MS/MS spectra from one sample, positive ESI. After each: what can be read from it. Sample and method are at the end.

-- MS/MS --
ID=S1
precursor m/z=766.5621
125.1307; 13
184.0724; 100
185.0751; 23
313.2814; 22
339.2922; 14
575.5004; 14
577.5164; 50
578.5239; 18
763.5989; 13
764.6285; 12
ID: Best ion formula, uncertain: C40H81NO10P+. Retention 13.4 min.
Peak assignments: 339.2922 = C24H37N+•; 575.5004 = C37H67O4+; 577.5164 = C37H69O4+; 578.5239 = C33H73NO4P+

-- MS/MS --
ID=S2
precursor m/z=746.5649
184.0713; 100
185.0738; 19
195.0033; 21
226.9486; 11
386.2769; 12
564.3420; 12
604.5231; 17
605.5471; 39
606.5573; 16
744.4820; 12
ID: Best ion formula, uncertain: C41H81NO8P+. Retention 13.1 min.

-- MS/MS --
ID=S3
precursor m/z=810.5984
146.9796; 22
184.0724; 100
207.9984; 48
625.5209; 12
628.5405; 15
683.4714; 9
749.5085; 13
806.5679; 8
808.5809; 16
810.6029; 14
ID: Probably PC 38:4, C46H84NO8P, as [M+H]+. Retention 13.3 min.

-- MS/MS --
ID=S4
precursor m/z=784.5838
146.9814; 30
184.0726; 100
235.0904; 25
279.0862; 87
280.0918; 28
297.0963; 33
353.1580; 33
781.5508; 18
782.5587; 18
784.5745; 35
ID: Likely formula C44H82NO8P ([M+H]+, ion C44H83NO8P+). Retention 12.2 min.

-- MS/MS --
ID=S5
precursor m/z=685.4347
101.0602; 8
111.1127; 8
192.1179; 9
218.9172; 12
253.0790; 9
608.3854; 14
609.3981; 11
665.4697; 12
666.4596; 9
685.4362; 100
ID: Best ion formula, uncertain: C42H63NaO4P+. Another ion of the same compound would help confirm this. Retention 12.9 min.

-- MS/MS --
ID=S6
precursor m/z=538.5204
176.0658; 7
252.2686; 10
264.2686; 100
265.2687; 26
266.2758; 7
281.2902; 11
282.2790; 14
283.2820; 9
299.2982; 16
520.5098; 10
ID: Probably Cer 34:1;O2, C34H67NO3, as [M+H]+. Retention 12.6 min.
Peak assignments: 252.2686 = C17H34N+; 264.2686 = C18H34N+; 282.2790 = C18H36NO+; 520.5098 = C34H66NO2+ (loss of H2O)

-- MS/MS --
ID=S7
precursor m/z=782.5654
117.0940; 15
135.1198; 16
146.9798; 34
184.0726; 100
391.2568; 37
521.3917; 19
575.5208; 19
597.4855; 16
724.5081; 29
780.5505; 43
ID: A weak lead: PC 36:4, C44H80NO8P, [M+H]+. Retention 11.9 min.

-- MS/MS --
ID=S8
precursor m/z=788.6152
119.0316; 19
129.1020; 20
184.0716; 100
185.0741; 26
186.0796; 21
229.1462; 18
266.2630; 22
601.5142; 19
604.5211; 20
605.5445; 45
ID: Best ion formula, uncertain: C44H87NO8P+. Retention 13.4 min.

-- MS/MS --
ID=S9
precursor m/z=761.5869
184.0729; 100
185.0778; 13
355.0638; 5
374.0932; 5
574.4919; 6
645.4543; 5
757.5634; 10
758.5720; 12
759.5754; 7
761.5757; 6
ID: Best ion formula, uncertain: C41H82N2O8P+. Retention 11.8 min.

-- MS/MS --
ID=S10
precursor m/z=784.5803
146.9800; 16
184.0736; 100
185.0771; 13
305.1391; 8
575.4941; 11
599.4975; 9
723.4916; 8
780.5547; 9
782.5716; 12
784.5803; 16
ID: Probably PC 36:3, C44H82NO8P, as [M+H]+. Retention 11.2 min.
Peak assignments: 305.1391 = C17H21O5+; 784.5803 = C44H83NO8P+ (precursor)

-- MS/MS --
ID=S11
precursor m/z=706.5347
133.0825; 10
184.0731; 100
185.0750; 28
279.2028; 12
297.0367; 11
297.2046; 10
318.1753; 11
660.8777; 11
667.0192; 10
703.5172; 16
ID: Probably PC 30:0, C38H76NO8P, as [M+H]+. Retention 12.5 min.
Peak assignments: 297.2046 = C17H29O4+

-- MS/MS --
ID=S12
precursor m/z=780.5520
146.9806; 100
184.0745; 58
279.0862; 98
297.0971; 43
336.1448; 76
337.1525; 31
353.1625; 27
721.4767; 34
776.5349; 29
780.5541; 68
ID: Best ion formula, uncertain: C44H79NO8P+. Retention 12.3 min.

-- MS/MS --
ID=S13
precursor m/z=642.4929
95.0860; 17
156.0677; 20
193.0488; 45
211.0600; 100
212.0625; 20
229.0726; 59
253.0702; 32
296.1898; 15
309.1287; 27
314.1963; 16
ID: Best ion formula, uncertain: C36H68NO8+. A better scan would help confirm this. Retention 11.0 min.
Peak assignments: 95.0860 = C7H11+; 193.0488 = C10H9O4+; 211.0600 = C10H11O5+; 229.0726 = C13H11NO3+•; 253.0702 = C12H13O6+; 314.1963 = C16H28NO5+

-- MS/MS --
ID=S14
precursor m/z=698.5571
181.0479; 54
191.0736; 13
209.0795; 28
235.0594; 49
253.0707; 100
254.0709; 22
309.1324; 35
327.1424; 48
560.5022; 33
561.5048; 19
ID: Best ion formula, uncertain: C40H76NO8+. Retention 12.7 min.
Peak assignments: 191.0736 = C14H9N+•; 209.0795 = C11H13O4+; 235.0594 = C12H11O5+; 253.0707 = C12H13O6+; 309.1324 = C16H21O6+; 327.1424 = C16H23O7+; 560.5022 = C36H66NO3+; 561.5048 = C33H69O6+

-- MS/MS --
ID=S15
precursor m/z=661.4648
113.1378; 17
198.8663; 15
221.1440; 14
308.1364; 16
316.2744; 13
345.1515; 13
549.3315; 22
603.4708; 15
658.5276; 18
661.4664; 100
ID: Best ion formula, uncertain: C37H66NaO8+. Another ion of the same compound would help confirm this. Much of the strong signal is not assigned to this ion. Retention 11.2 min.

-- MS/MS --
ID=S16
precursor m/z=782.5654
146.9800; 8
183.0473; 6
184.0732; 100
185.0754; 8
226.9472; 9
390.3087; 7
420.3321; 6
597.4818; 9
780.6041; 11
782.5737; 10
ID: Likely formula C44H81NO8P ([M]+, ion C44H81NO8P+). Class: Glycerophospholipids. Retention 13.3 min.
Peak assignments: 597.4818 = C32H70O7P+; 782.5737 = C44H81NO8P+ (precursor)

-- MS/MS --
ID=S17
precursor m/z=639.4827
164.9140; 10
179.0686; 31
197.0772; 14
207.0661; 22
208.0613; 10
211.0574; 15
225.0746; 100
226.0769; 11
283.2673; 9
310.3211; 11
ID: Best ion formula, uncertain: C37H67O8+. Another ion of the same compound would help confirm this. Retention 11.4 min.
Peak assignments: 207.0661 = C11H11O4+; 225.0746 = C11H13O5+

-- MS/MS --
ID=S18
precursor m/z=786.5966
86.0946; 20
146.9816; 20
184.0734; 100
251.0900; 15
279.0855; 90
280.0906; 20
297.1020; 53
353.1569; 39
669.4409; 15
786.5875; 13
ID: Best ion formula, uncertain: C44H85NO8P+. Retention 12.8 min.

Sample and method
Species: Homo sapiens
Mass spectrometer: maXis
Sample: method: maXis; time: day -71; clinical group: non-cystic fibrosis; material: sputum
Title: Rapid Response non-CF1
